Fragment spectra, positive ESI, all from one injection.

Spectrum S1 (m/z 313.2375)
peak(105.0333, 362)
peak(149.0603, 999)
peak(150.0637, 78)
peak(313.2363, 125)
Tentative formulas, best first: C18H33O4+, score 0.77. The first would be C18H32O4 as [M+H]+. Under C18H33O4+: assigned ions: 149.0603 C9H9O2+, 105.0333 C7H5O+. Retention time: 6.5 min.

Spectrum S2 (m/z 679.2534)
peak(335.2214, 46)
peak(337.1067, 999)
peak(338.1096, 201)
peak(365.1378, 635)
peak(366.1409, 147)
C38H40NaO10+; most likely C19H20O5 as [2M+Na]+. No structure assigned. Another ion of the same compound would help confirm this. Retention time: 6.6 min.

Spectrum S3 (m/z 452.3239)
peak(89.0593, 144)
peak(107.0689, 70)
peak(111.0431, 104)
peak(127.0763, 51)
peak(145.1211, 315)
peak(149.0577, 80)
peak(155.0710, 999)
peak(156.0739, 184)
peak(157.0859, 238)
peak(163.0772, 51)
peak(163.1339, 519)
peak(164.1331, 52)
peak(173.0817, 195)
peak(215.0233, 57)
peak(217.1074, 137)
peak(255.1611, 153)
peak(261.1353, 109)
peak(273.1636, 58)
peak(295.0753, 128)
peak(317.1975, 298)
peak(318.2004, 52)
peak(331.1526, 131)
Tentatively Bis[2-(2-butoxyethoxy)ethyl] hexandioate, CCCCOCCOCCOC(=O)CCCCC(=O)OCCOCCOCCCC (C22H42O8, [M+NH4]+). Retention time: 6.7 min.
Possible structures for C22H42O8 [M+NH4]+ (probability): Bis[2-(2-butoxyethoxy)ethyl] hexandioate, CCCCOCCOCCOC(=O)CCCCC(=O)OCCOCCOCCCC (66%); bis[2-[2-(2-methylpropoxy)ethoxy]ethyl] hexanedioate, CC(C)COCCOCCOC(=O)CCCCC(=O)OCCOCCOCC(C)C (5%); something else (29%)
Peak assignments: m/z 89.0593 C4H9O2+; m/z 107.0689 C4H11O3+; m/z 111.0431 C6H7O2+; m/z 127.0763 C7H11O2+; m/z 145.1211 C8H17O2+; m/z 155.0710 C8H11O3+; m/z 157.0859 C8H13O3+; m/z 163.0772 C10H11O2+; m/z 163.1339 C8H19O3+; m/z 173.0817 C8H13O4+; m/z 217.1074 C10H17O5+

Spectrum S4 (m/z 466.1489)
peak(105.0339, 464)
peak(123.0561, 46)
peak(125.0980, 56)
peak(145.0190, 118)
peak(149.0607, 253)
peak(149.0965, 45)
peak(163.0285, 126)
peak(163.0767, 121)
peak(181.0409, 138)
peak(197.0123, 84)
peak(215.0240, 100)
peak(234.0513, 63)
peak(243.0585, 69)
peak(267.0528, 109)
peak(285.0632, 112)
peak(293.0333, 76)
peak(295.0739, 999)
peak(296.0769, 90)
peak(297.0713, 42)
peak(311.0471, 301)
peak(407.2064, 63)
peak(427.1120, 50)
Fragments with one fitting formula: 125.0980 C8H13O+. Tentative formulas, best first: C17H28N3O10S+, score 0.17. Retention time: 6.7 min.

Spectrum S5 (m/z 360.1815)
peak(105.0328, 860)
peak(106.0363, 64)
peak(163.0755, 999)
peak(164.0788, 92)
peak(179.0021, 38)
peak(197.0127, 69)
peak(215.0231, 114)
Tentatively Di(propylene glycol) dibenzoate, CC(COCC(C)OC(=O)c1ccccc1)OC(=O)c1ccccc1 (C20H22O5, [M+NH4]+). Retention time: 6.7 min.
Possible structures for C20H22O5 [M+NH4]+ (probability): Di(propylene glycol) dibenzoate, CC(COCC(C)OC(=O)c1ccccc1)OC(=O)c1ccccc1 (62%); 2-(2-benzoyloxypropoxy)propyl benzoate, CC(COC(=O)c1ccccc1)OCC(C)OC(=O)c1ccccc1 (14%); 2-(1-benzoyloxypropan-2-yloxy)propyl benzoate, CC(COC(=O)c1ccccc1)OC(C)COC(=O)c1ccccc1 (6%); 3-(3-benzoyloxypropoxy)propyl benzoate, O=C(OCCCOCCCOC(=O)c1ccccc1)c1ccccc1 (4%); something else (14%)
Peak assignments: m/z 105.0328 C7H5O+; m/z 163.0755 C10H11O2+ (C10H15NO3 lost)

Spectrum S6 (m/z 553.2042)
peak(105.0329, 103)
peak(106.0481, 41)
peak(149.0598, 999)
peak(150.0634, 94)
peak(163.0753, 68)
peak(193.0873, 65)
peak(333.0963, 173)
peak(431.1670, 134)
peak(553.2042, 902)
C28H34NaO10+; most likely C28H34O10 as [M+Na]+. No structure assigned. This scan alone may not settle the call. Retention time: 6.8 min.
Possible structures for C28H34O10 [M+Na]+ (probability): bis[2-(2-benzoyloxyethoxy)ethyl] hexanedioate, O=C(CCCCC(=O)OCCOCCOC(=O)c1ccccc1)OCCOCCOC(=O)c1ccccc1 (26%); something else (74%)
Peak assignments: m/z 149.0598 C9H9O2+; m/z 163.0753 C10H11O2+; m/z 193.0873 C11H13O3+; m/z 553.2042 C28H34NaO10+ precursor

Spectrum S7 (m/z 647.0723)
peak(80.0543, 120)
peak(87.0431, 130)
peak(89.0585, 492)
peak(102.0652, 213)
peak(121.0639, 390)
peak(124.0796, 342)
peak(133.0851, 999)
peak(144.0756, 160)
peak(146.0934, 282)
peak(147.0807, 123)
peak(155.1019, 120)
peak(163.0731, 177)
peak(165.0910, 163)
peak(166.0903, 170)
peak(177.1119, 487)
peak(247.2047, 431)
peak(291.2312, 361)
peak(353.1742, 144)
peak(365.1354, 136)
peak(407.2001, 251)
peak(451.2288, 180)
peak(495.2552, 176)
Fragments with one fitting formula: 89.0585 C4H9O2+, 87.0431 C4H7O2+. Retention time: 6.9 min.

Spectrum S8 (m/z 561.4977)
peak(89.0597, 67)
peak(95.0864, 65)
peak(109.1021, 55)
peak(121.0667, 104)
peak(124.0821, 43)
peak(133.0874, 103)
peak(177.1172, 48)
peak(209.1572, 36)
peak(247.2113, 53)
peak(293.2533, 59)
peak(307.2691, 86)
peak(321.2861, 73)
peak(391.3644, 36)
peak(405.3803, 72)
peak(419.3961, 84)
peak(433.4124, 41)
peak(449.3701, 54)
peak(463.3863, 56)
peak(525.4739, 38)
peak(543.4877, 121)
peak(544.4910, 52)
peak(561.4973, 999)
Losses from the precursor: H2O to 543.4877, 2 H2O to 525.4739. Fragments with one fitting formula: 109.1021 C8H13+, 95.0864 C7H11+, 89.0597 C4H9O2+. Retention time: 6.9 min.

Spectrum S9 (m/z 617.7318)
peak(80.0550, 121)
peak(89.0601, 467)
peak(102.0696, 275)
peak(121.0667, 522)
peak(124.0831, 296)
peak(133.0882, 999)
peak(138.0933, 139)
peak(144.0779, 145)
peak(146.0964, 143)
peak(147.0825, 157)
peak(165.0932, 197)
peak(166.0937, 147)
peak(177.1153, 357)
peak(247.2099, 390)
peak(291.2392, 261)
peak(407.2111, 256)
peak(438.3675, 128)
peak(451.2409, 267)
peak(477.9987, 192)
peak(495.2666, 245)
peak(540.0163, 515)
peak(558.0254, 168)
Fragments with one fitting formula: 138.0933 C8H12NO+, 89.0601 C4H9O2+. Retention time: 6.9 min.

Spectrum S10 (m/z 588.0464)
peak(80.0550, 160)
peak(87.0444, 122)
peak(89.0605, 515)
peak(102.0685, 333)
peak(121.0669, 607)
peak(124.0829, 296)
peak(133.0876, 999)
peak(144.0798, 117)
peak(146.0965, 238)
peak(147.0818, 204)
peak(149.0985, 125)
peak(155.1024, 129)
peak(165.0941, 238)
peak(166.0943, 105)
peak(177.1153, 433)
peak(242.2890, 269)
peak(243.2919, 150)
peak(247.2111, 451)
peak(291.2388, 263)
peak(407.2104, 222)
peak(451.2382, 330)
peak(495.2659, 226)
Fragments with one fitting formula: 89.0605 C4H9O2+, 87.0444 C4H7O2+. Retention time: 6.9 min.

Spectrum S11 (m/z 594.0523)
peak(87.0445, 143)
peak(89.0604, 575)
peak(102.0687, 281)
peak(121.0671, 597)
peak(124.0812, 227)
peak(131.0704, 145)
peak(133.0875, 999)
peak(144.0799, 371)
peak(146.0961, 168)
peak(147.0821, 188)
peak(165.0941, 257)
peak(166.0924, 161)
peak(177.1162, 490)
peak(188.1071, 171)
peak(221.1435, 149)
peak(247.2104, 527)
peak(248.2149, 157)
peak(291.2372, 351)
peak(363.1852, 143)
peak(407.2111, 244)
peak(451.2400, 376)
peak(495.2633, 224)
Fragments with one fitting formula: 89.0604 C4H9O2+, 87.0445 C4H7O2+. Retention time: 6.9 min.

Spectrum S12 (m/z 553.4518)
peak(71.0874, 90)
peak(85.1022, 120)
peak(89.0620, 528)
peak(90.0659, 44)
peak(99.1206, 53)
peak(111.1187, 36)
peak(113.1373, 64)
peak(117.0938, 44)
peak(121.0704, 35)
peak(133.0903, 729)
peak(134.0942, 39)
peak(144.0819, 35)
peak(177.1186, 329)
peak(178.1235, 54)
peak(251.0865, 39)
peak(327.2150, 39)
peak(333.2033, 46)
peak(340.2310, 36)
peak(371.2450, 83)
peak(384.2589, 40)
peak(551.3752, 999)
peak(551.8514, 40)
Fragments with one fitting formula: 85.1022 C6H13+, 71.0874 C5H11+. Retention time: 7.3 min.

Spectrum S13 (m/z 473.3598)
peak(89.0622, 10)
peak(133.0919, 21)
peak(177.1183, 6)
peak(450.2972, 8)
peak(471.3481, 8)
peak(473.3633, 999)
Tentative composition C30H49O4+. This scan alone may not settle the call. Retention time: 7.3 min.

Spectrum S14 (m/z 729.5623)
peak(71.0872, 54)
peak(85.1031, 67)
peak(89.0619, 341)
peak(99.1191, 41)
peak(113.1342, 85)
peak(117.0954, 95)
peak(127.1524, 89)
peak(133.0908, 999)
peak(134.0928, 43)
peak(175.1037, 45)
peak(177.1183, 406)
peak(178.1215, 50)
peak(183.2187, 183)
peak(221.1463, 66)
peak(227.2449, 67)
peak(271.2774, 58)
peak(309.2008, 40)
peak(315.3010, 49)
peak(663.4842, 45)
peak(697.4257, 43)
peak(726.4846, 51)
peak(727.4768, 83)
Fragments with one fitting formula: 113.1342 C8H17+, 85.1031 C6H13+, 71.0872 C5H11+. Retention time: 7.4 min.

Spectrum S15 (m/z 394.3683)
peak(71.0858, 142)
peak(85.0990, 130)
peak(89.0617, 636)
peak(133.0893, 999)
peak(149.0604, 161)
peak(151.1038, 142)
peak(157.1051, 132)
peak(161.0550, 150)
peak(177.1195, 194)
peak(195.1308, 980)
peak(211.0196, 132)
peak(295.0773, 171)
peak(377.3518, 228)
Fragments with one fitting formula: 89.0617 C4H9O2+, 71.0858 C5H11+. Retention time: 7.5 min.

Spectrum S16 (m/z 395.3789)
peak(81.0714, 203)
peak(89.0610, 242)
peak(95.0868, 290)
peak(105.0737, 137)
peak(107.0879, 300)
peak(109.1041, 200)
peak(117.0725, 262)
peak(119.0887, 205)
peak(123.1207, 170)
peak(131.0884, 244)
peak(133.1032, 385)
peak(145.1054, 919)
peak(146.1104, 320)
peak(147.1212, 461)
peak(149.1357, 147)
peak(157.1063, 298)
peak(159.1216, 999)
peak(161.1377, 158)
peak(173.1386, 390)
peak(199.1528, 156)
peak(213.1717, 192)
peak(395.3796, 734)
Fragments with one fitting formula: 95.0868 C7H11+, 89.0610 C4H9O2+, 81.0714 C6H9+. Retention time: 7.8 min.

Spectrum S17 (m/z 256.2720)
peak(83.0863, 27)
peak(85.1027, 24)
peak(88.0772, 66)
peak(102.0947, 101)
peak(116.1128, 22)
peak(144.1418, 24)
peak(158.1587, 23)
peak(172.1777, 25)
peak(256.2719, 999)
Unassigned. Retention time: 7.8 min.

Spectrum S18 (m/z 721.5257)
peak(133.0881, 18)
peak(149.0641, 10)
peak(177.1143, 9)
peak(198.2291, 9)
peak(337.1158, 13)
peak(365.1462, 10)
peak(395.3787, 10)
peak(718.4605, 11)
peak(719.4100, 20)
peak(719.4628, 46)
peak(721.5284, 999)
Tentative composition C40H74NaO9+. Another ion of the same compound would help confirm this. Retention time: 7.9 min.

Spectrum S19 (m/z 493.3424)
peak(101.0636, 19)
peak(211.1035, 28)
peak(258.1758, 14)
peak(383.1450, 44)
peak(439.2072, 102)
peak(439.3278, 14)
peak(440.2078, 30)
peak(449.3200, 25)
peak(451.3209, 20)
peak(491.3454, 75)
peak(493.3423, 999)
Tentative composition C29H46N2NaO3+. Another ion of the same compound would help confirm this. Retention time: 8.0 min.

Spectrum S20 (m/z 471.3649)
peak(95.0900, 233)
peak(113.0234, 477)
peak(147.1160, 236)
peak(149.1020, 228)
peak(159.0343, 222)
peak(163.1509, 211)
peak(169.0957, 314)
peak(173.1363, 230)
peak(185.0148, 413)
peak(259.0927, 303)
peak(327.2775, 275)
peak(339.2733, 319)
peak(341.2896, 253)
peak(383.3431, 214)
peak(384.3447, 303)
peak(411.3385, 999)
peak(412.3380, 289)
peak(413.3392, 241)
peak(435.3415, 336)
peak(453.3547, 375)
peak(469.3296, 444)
Tentative composition C27H51O6+. This scan alone may not settle the call. Retention time: 8.0 min.

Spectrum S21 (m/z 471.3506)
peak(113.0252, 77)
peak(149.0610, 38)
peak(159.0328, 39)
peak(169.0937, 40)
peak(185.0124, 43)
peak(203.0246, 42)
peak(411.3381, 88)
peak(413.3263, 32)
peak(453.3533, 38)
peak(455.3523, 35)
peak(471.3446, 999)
Tentative composition C30H47O4+. This scan alone may not settle the call. Retention time: 8.0 min.

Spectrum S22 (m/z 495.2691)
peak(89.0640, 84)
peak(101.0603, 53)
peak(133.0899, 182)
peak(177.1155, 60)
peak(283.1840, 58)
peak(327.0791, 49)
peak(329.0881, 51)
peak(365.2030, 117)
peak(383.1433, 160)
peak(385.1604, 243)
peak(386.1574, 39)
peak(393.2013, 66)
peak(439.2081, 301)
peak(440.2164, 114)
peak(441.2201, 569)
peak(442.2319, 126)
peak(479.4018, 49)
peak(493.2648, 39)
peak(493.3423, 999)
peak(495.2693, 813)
C30H40O4P+; most likely C30H39O4P as [M+H]+. No structure assigned. This scan alone may not settle the call. Retention time: 8.1 min.
Possible structures for C30H39O4P [M+H]+ (probability): tris(4-tert-butylphenyl) phosphate, CC(C)(C)c1ccc(OP(=O)(Oc2ccc(C(C)(C)C)cc2)Oc2ccc(C(C)(C)C)cc2)cc1 (33%); tris[4-(2-methylpropyl)phenyl] phosphate, CC(C)Cc1ccc(OP(=O)(Oc2ccc(CC(C)C)cc2)Oc2ccc(CC(C)C)cc2)cc1 (10%); something else (57%)
Peak assignments: m/z 327.0791 C18H16O4P+ (C12H24 lost); m/z 383.1433 C22H24O4P+ (C8H16 lost); m/z 385.1604 C22H26O4P+ (C8H14 lost); m/z 439.2081 C26H32O4P+ (C4H8 lost); m/z 441.2201 C26H34O4P+ (C4H6 lost); m/z 495.2693 C30H40O4P+ precursor

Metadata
Sample origin: Homo sapiens
MS platform: maXis
Study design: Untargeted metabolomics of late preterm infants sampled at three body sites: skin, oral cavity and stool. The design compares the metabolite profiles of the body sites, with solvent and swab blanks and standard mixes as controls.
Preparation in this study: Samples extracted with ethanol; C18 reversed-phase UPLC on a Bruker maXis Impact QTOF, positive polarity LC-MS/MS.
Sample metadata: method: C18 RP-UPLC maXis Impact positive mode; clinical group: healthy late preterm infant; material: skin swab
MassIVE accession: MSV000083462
